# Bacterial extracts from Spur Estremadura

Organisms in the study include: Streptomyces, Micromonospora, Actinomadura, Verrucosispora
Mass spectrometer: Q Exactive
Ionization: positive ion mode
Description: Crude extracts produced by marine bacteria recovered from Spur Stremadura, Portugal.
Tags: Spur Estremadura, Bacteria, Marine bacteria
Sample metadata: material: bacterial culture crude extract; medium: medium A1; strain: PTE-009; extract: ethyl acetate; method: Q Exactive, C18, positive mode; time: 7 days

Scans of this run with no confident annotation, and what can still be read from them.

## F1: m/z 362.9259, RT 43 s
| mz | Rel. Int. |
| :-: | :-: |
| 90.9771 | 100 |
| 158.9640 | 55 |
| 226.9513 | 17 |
Reads as salt cluster ion (C5H5O10Na6+). (p = 0.94)

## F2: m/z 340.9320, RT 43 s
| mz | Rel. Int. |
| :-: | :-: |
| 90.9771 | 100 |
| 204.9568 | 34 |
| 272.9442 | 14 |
Likely inorganic or metal-containing ion. (p = 0.80)

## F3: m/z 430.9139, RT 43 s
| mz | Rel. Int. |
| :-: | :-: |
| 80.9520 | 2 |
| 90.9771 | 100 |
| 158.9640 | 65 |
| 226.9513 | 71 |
Likely inorganic or metal-containing ion. (p = 0.80)

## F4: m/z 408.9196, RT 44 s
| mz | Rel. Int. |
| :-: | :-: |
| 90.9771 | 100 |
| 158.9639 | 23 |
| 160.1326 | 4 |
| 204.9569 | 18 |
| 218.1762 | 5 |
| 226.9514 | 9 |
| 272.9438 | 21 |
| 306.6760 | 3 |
Likely inorganic or metal-containing ion. (p = 0.80)

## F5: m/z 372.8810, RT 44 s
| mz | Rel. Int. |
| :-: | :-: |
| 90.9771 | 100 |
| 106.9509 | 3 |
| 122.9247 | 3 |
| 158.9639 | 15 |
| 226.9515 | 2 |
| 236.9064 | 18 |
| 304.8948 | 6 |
Likely inorganic or metal-containing ion. (p = 0.80)

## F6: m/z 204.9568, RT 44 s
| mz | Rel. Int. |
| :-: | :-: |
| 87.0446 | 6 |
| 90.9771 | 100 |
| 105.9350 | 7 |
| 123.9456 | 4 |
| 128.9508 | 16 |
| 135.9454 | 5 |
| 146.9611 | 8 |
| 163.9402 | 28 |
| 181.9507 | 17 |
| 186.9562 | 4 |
Likely inorganic or metal-containing ion. (p = 0.80)

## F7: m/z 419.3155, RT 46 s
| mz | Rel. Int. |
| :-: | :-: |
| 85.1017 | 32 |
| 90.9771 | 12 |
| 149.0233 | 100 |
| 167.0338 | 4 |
Likely Diisononyl phthalate, CC(C)CCCCCCOC(=O)c1ccccc1C(=O)OCCCCCCC(C)C or a close isomer (C26H42O4, [M+H]+). (p = 0.86).
Structure candidates for C26H42O4 [M+H]+, most likely first: Diisononyl phthalate, CC(C)CCCCCCOC(=O)c1ccccc1C(=O)OCCCCCCC(C)C: 0.32 | Bis(3,5,5-trimethylhexyl) phthalate, CC(CCOC(=O)c1ccccc1C(=O)OCCC(C)CC(C)(C)C)CC(C)(C)C: 0.04 | not listed: 0.64

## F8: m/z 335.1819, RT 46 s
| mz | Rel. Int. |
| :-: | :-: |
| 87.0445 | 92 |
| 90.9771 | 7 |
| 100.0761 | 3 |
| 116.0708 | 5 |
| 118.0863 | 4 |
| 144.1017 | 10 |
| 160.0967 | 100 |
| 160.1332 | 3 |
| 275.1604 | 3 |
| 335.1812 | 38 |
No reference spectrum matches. Tentative formulas, best first: C14H27N2O7+ (score 0.13, explains 81%). By mass alone: 87.0445 C4H7O2+.

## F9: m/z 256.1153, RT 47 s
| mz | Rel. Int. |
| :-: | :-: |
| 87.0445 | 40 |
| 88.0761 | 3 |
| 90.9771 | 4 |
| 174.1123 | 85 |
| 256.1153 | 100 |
[M+Na]+ of C10H19NO5, probably 2-[2-acetyloxyethyl(2-hydroxyethyl)amino]ethyl acetate, CC(=O)OCCN(CCO)CCOC(C)=O. (p = 0.79).
Structure candidates for C10H19NO5 [M+Na]+, most likely first: 2-[2-acetyloxyethyl(2-hydroxyethyl)amino]ethyl acetate, CC(=O)OCCN(CCO)CCOC(C)=O: 0.79 | not listed: 0.21

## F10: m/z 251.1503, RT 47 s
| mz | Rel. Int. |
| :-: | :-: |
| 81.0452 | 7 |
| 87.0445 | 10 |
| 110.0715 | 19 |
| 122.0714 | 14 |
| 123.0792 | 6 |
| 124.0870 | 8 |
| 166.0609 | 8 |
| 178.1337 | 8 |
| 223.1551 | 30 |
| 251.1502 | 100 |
Ion formula probably C12H19N4O2+. (p = 0.51).
Structure candidates for C12H18N4O2 [M+H]+, most likely first: CC(=CCCO)N(C=O)Cc1cnc(C)nc1N: 0.20 | Cyclo(histidyl-leucyl), CC(C)CC1NC(=O)C(Cc2cnc[nH]2)NC1=O: 0.12 | not listed: 0.68

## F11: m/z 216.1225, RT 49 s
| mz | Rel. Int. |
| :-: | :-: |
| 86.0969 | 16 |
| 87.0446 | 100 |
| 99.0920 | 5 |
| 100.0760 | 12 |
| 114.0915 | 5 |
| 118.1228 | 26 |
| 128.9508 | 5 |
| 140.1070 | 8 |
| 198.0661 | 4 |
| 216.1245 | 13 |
Assigned ions: 118.1228 C6H16NO+, 87.0446 C4H7O2+. C10H18NO4+; most likely C10H17NO4 as [M+H]+. No structure assigned. (p = 0.88)

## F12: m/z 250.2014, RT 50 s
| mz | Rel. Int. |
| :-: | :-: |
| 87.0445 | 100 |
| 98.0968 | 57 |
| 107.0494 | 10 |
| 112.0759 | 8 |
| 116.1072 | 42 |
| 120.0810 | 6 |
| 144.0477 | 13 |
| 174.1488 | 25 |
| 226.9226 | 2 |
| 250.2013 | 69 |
Ion formula probably C12H28NO4+. (p = 0.69)

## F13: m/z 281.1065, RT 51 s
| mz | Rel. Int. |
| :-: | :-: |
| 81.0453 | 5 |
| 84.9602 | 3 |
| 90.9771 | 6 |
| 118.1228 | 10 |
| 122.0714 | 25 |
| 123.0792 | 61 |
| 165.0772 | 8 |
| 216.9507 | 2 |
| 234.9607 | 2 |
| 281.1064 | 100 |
[M+H]+ of C12H16N4O2S; best candidate, uncertain: Cc1ncc(Cn2c(C)c(CCO)sc2=O)c(N)n1. This scan alone may not settle the call. (p = 0.60).
Structure candidates for C12H16N4O2S [M+H]+, most likely first: Cc1ncc(Cn2c(C)c(CCO)sc2=O)c(N)n1: 0.60 | not listed: 0.40

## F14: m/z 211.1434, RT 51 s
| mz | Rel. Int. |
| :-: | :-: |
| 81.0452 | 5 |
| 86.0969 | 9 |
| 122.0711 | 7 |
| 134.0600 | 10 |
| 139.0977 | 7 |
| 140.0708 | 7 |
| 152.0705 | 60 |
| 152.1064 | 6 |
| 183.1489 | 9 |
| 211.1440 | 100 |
[M+H]+ of C11H18N2O2; a weak lead is Cyclo(proline-leucine), CC(C)CC1NC(=O)C2CCCN2C1=O or something close to it. (p = 0.54).
Structure candidates for C11H18N2O2 [M+H]+, most likely first: Cyclo(proline-leucine), CC(C)CC1NC(=O)C2CCCN2C1=O: 0.34 | not listed: 0.66

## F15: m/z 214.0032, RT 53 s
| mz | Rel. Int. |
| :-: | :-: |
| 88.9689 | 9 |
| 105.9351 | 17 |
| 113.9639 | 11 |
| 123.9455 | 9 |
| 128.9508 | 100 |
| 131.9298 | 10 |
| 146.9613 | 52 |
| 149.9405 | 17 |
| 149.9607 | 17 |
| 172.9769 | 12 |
Likely inorganic or metal-containing ion. (p = 0.80)

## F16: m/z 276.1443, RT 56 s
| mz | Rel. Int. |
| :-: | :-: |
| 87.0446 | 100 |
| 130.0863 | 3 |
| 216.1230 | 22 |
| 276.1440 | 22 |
[M+H]+ of C12H21NO6, probably 2-[bis(2-acetyloxyethyl)amino]ethyl acetate, CC(=O)OCCN(CCOC(C)=O)CCOC(C)=O. (p = 0.76).
Structure candidates for C12H21NO6 [M+H]+, most likely first: 2-[bis(2-acetyloxyethyl)amino]ethyl acetate, CC(=O)OCCN(CCOC(C)=O)CCOC(C)=O: 0.76 | not listed: 0.24

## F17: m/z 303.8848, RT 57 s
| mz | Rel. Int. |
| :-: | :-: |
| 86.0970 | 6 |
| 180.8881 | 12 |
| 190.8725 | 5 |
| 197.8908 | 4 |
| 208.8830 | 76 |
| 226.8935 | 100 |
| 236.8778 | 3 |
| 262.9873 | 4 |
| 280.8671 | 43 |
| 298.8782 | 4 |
Likely inorganic or metal-containing ion. (p = 0.80)

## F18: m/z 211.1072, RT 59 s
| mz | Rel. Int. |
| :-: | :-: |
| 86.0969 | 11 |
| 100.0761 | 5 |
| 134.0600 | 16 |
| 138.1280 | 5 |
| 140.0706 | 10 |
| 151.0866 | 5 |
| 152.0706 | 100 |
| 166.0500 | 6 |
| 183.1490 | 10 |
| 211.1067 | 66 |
Peaks explained: 152.0706 C8H10NO2+, 134.0600 C8H8NO+. [M+H]+ of C10H14N2O3; best candidate, uncertain: CC(=O)NCc1c(CO)cnc(C)c1O. (p = 0.52).
Structure candidates for C10H14N2O3 [M+H]+, most likely first: CC(=O)NCc1c(CO)cnc(C)c1O: 0.52 | not listed: 0.48

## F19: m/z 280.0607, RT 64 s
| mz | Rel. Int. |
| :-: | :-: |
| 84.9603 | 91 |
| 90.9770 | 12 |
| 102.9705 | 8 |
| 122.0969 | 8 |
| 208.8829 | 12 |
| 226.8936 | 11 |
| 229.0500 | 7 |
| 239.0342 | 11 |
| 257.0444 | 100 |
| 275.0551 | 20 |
Reads as calcium adduct ion (CaC10H14N3O4+). (p = 0.51)

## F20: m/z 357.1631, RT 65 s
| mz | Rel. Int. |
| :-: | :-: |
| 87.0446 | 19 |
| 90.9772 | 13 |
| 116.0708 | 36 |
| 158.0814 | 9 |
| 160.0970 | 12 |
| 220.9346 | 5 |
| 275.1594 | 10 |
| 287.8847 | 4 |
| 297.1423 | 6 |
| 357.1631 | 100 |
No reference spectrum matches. No formula scored well. Precursor loses C2H4O2 to 297.1423. By mass alone: 116.0708 C5H10NO2+, 87.0446 C4H7O2+.

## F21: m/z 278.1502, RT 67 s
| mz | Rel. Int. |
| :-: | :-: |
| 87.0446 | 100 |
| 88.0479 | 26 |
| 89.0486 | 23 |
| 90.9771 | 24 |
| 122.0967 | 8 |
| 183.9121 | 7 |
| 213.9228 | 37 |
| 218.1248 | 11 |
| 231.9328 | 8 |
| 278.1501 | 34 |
Ion formula probably C12H22NO6+. What was isolated is the M+2 isotope of that ion.

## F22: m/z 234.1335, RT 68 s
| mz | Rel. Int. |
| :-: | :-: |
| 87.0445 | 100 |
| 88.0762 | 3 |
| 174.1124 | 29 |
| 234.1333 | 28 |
[M+H]+ of C10H19NO5; best candidate, uncertain: 2-[2-acetyloxyethyl(2-hydroxyethyl)amino]ethyl acetate, CC(=O)OCCN(CCO)CCOC(C)=O. (p = 0.64).
Structure candidates for C10H19NO5 [M+H]+, most likely first: 2-[2-acetyloxyethyl(2-hydroxyethyl)amino]ethyl acetate, CC(=O)OCCN(CCO)CCOC(C)=O: 0.64 | not listed: 0.36

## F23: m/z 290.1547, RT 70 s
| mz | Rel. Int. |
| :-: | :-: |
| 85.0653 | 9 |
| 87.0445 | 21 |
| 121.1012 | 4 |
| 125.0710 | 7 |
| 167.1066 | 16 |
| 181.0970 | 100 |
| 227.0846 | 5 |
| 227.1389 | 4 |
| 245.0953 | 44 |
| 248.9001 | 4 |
Assigned ions: 245.0953 C10H17N2O3S+, 181.0970 C9H13N2O2+, 167.1066 C10H15O2+, 125.0710 C6H9N2O+, 87.0445 C4H7O2+, 85.0653 C5H9O+. Ion formula probably C12H24N3O3S+. (p = 0.62)

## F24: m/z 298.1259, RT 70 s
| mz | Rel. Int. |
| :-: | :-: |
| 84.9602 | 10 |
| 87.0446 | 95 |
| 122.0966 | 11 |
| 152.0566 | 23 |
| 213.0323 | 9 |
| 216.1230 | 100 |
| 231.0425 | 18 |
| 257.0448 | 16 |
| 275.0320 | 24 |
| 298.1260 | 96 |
Fragments: 152.0566 C4H10NO5+, 122.0966 C8H12N+, 87.0446 C4H7O2+. [M+Na]+ of C12H21NO6, probably 2-[bis(2-acetyloxyethyl)amino]ethyl acetate, CC(=O)OCCN(CCOC(C)=O)CCOC(C)=O. (p = 0.73).
Structure candidates for C12H21NO6 [M+Na]+, most likely first: 2-[bis(2-acetyloxyethyl)amino]ethyl acetate, CC(=O)OCCN(CCOC(C)=O)CCOC(C)=O: 0.73 | not listed: 0.27

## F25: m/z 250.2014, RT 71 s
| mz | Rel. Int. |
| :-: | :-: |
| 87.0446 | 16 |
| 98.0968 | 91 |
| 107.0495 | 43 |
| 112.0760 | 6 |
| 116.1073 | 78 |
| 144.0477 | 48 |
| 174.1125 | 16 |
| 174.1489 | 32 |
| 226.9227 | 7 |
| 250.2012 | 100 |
Peaks explained: 174.1489 C9H20NO2+, 116.1073 C6H14NO+, 112.0760 C6H10NO+, 107.0495 C7H7O+, 98.0968 C6H12N+, 87.0446 C4H7O2+. Ion formula probably C12H28NO4+. (p = 0.53)

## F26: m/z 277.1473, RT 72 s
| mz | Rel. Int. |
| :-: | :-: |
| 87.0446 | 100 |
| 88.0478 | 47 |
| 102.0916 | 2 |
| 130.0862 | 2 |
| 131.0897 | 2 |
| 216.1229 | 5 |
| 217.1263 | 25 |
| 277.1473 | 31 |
Ion formula probably C12H22NO6+. Likely class: Carboxylic acids and derivatives. What was isolated is the M+1 isotope of that ion. (p = 0.79)

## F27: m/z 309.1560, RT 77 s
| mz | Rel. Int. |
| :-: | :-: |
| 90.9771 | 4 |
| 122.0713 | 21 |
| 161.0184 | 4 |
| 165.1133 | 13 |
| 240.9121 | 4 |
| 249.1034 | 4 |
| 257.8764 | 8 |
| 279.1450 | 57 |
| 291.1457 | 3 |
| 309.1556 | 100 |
Ion formula probably C14H21N4O4+. This scan alone may not settle the call. (p = 0.82)

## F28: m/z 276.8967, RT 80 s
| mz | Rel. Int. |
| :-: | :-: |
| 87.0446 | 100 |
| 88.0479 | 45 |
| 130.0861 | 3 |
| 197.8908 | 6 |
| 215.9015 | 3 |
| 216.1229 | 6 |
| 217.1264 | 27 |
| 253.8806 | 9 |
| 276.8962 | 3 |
Likely inorganic or metal-containing ion. This scan alone may not settle the call. (p = 0.76)

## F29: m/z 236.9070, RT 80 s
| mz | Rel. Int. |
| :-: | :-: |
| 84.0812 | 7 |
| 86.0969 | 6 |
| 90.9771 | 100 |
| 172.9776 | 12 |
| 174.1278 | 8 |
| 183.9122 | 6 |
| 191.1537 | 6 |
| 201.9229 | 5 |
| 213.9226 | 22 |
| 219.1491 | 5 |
Likely inorganic or metal-containing ion. (p = 0.80)

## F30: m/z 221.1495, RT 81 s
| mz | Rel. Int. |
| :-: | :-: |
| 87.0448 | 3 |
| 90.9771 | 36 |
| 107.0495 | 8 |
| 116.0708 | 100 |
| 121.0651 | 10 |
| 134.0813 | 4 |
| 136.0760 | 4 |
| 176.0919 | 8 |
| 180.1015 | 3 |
Fragment formulas: 176.0919 C7H14NO4+, 121.0651 C8H9O+, 116.0708 C5H10NO2+, 107.0495 C7H7O+. Ion formula probably C9H21N2O4+. Likely class: Carboxylic acids and derivatives. (p = 0.68)

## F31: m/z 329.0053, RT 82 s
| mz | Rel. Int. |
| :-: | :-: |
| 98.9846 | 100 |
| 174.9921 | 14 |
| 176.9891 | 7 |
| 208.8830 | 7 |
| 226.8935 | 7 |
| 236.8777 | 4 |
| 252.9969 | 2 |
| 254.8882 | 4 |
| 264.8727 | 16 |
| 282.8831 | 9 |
Likely inorganic or metal-containing ion. (p = 0.80)

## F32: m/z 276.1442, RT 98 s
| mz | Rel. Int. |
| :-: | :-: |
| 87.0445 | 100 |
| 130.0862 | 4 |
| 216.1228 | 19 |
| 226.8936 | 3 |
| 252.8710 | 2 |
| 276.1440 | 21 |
[M+H]+ of C12H21NO6, probably 2-[bis(2-acetyloxyethyl)amino]ethyl acetate, CC(=O)OCCN(CCOC(C)=O)CCOC(C)=O. Likely class: Carboxylic acids and derivatives. (p = 0.76).
Structure candidates for C12H21NO6 [M+H]+, most likely first: 2-[bis(2-acetyloxyethyl)amino]ethyl acetate, CC(=O)OCCN(CCOC(C)=O)CCOC(C)=O: 0.76 | not listed: 0.24

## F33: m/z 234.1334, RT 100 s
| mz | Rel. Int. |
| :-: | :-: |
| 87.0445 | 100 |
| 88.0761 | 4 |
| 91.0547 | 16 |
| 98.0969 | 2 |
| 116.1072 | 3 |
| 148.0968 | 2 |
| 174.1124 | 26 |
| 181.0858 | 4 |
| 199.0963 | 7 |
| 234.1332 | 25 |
Peaks explained: 199.0963 C10H15O4+, 174.1124 C8H16NO3+, 91.0547 C7H7+, 87.0445 C4H7O2+. [M+H]+ of C10H19NO5; best candidate, uncertain: 2-[2-acetyloxyethyl(2-hydroxyethyl)amino]ethyl acetate, CC(=O)OCCN(CCO)CCOC(C)=O. (p = 0.63).
Structure candidates for C10H19NO5 [M+H]+, most likely first: 2-[2-acetyloxyethyl(2-hydroxyethyl)amino]ethyl acetate, CC(=O)OCCN(CCO)CCOC(C)=O: 0.63 | not listed: 0.37

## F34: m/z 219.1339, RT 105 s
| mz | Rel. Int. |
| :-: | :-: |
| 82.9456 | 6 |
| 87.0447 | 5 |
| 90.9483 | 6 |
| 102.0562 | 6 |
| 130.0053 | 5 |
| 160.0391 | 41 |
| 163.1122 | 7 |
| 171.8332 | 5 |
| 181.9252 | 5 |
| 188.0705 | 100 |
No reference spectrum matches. No formula scored well. By mass alone: 102.0562 C4H8NO2+, 87.0447 C4H7O2+.
